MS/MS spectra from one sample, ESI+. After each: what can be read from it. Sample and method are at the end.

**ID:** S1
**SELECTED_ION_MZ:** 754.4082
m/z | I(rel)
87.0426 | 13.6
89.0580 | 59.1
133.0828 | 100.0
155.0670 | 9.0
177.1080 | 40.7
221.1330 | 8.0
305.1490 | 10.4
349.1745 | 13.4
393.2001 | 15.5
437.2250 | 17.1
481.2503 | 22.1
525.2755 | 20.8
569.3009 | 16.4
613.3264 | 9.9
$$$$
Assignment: Small ions: 89.0580 C4H9O2+, 87.0426 C4H7O2+. Commonly read as 89.0580 (polyethylene glycol unit), though other structures fit. It comes off at 4.7 min.

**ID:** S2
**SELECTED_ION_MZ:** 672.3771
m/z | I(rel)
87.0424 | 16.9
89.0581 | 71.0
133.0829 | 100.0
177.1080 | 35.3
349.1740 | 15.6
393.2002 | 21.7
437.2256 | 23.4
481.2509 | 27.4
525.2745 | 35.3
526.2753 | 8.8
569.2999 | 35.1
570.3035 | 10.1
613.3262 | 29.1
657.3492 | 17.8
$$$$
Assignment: Small ions: 89.0581 C4H9O2+, 87.0424 C4H7O2+. Commonly read as 89.0581 (polyethylene glycol unit), though other structures fit. It comes off at 4.9 min.

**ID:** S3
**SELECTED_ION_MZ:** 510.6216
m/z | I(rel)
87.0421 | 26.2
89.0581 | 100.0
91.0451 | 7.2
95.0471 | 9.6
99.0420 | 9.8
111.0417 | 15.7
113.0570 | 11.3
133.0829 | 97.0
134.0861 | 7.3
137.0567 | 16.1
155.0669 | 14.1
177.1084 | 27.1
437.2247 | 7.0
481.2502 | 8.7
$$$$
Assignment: Small ions: 89.0581 C4H9O2+. Commonly read as 89.0581 (polyethylene glycol unit), though other structures fit. It comes off at 4.7 min.

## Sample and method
Species: Mus musculus
MS platform: maXis
Preparation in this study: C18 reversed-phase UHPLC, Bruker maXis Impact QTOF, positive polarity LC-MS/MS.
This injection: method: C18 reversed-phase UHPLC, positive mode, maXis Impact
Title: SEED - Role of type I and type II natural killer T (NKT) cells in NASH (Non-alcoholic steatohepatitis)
